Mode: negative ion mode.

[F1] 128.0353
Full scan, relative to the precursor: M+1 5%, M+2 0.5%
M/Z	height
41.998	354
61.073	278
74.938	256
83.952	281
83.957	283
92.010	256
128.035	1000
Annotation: Ion formula C5H6NO3-; adduct and structure open. Possibly formed in the source. Retention 71 s. Energy setting: 35.

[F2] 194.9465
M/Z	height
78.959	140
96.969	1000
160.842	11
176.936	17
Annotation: Likely inorganic or metal-containing ion. Confidence 0.80. Retention 72 s. Energy setting: 20.

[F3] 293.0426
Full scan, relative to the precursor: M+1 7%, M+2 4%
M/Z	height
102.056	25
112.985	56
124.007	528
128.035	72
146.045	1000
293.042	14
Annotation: No annotation. Retention 69 s. Energy setting: 20.

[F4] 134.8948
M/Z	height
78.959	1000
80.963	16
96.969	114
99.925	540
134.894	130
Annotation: Likely inorganic or metal-containing ion. Confidence 0.80. Retention 73 s. Energy setting: 45.

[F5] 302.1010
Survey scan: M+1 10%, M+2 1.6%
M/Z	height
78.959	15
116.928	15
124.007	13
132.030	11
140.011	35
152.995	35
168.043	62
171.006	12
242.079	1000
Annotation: [M+HCOO]- of C8H20NO6P, probably Glycero-3-phosphocholine, C[N+](C)(C)CCOP(=O)([O-])OCC(O)CO. Confidence 0.74. Retention 70 s. Energy setting: 20.
Structure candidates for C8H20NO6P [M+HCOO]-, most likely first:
Glycero-3-phosphocholine, C[N+](C)(C)CCOP(=O)([O-])OCC(O)CO (0.74)
other (0.26)
Assigned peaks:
242.079 = C7H17NO6P- from *[N+](C)(C)CCOP(=O)([O-])OCC(O)CO
168.043 = C4H11NO4P-

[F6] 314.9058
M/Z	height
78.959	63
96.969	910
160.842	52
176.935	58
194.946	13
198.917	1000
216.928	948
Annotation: Likely inorganic or metal-containing ion. Confidence 0.80. Retention 73 s. Energy setting: 20.

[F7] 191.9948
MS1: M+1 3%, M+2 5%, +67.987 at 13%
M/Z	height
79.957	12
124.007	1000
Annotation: [M-H+HCOONa]- of C2H7NO3S, probably Taurine, NCCS(=O)(=O)O. This ion alone may not settle the call. Confidence 0.87. Retention 70 s. Energy setting: 20.
Assigned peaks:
124.007 = C2H6NO3S- taurine

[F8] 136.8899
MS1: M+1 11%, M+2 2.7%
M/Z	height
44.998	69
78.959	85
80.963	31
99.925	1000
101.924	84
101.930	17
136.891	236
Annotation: Likely inorganic or metal-containing ion. Confidence 0.80. Retention 74 s. Energy setting: 45.

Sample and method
Organism or sample type: Homo sapiens
MS platform: Thermo Orbitrap Fusion Lumos Tribrid
Preparation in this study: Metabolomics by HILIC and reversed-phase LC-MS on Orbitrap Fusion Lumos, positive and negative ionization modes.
Run details: treatment: untreated control; material: CAR-T cells; health: leukemia, short-term responder to CD19 CAR T therapy; method: reversed-phase negative mode; outcome: Short term responders
Data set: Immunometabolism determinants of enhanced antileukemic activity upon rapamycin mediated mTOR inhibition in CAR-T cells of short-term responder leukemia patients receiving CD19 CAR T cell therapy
